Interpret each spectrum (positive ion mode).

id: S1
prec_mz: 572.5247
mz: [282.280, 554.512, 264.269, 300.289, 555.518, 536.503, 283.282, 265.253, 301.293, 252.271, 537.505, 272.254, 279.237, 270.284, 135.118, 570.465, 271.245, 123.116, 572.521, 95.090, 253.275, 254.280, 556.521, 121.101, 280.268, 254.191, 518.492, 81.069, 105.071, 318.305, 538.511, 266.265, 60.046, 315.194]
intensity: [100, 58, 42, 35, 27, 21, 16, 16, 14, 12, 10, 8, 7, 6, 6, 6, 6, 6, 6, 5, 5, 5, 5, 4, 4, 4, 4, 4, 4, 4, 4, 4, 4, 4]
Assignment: Tentative composition C34H70NO5+. This spectrum alone may not be enough to confirm it. tR 638 s.

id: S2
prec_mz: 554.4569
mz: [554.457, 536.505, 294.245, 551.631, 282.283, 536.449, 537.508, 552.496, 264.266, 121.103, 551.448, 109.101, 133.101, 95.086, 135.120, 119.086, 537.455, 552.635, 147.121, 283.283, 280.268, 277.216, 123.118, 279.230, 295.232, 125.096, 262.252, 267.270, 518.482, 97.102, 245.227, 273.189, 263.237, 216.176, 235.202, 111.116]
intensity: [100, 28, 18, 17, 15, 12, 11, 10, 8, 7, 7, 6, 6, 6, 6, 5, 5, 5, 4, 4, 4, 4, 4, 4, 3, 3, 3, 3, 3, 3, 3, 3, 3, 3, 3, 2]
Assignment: Fragments with one fitting formula: 133.101 C10H13+, 119.086 C9H11+, 109.101 C8H13+, 97.102 C7H13+, 95.086 C7H11+. tR 646 s.

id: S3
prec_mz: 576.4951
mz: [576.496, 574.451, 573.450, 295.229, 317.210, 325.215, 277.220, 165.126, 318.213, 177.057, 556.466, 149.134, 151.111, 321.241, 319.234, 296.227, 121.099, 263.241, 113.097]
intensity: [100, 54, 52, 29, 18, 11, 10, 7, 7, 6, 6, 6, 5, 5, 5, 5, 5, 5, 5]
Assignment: Composition C34H67NNaO4+; not identified further. Another ion of the same compound would help confirm this. tR 652 s.

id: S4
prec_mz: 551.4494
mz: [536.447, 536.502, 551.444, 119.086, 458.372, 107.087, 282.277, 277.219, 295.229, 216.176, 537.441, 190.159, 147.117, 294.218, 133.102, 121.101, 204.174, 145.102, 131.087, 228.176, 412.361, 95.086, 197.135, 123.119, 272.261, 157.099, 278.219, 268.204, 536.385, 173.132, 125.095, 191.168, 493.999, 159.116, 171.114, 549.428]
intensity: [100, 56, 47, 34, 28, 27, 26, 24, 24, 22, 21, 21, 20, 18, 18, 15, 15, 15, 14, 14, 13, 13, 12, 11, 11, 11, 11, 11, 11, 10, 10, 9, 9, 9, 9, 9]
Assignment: Fragments with one fitting formula: 171.114 C8H15N2O2+, 147.117 C11H15+, 145.102 C11H13+, 133.102 C10H13+, 119.086 C9H11+, 95.086 C7H11+. tR 654 s.

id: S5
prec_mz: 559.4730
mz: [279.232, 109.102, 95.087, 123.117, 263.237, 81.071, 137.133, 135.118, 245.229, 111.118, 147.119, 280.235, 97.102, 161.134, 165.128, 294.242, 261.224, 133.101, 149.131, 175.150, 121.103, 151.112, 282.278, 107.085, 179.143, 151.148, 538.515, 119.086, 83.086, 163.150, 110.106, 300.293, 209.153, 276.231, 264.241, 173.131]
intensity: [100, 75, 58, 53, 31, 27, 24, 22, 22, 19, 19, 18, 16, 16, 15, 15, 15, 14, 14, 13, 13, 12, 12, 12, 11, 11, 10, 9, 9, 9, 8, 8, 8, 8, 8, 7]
ion: [null, "C8H13+", "C7H11+", "C9H15+", null, null, "C10H17+", "C10H15+", null, "C8H15+", null, null, "C7H13+", "C12H17+", "C11H17O+", null, null, "C10H13+", null, "C13H19+", "C9H13+", "C10H15O+", null, "C8H11+", "C12H19O+", null, null, "C9H11+", "C6H11+", null, null, null, null, null, null, null]
Assignment: Composition C36H63O4+; not identified further. Likely class: Fatty Acyls. tR 658 s.

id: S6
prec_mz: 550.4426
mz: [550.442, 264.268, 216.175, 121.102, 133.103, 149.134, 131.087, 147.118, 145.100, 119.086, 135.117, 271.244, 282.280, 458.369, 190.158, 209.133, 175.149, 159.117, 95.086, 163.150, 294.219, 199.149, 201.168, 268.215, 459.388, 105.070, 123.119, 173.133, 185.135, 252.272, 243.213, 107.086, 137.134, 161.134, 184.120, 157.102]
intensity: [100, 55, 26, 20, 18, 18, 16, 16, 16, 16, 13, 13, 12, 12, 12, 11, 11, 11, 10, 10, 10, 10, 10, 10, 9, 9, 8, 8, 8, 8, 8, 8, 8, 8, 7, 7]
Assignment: Fragments with one fitting formula: 173.133 C13H17+, 157.102 C12H13+, 147.118 C11H15+, 135.117 C10H15+, 121.102 C9H13+, 119.086 C9H11+, 107.086 C8H11+, 95.086 C7H11+. tR 659 s.

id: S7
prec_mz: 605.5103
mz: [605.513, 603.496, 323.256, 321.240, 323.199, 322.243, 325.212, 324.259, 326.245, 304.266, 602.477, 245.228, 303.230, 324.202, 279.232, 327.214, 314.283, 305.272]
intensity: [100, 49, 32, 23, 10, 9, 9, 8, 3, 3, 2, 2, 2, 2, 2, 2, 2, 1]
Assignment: Ranked ion formulas (unconfirmed): C33H69N2O7+ (80% of fragment height). tR 660 s.

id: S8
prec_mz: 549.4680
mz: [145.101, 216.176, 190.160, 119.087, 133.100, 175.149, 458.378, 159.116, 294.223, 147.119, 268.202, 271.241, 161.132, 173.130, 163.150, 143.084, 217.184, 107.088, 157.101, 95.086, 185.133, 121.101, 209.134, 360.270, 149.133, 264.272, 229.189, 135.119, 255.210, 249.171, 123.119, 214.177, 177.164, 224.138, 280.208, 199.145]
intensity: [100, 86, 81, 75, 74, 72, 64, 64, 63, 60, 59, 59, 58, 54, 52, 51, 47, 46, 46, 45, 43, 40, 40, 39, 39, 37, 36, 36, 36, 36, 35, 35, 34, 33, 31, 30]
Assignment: Tentative composition C38H61O2+. Much of the strong signal is not assigned to this ion. tR 660 s.

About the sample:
Source given for the study: food metagenome
Mass spectrometer: maXis
This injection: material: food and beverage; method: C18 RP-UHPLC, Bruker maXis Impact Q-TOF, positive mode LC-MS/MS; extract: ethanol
Data set: Global Foodomics dataset 3500
Tags: food
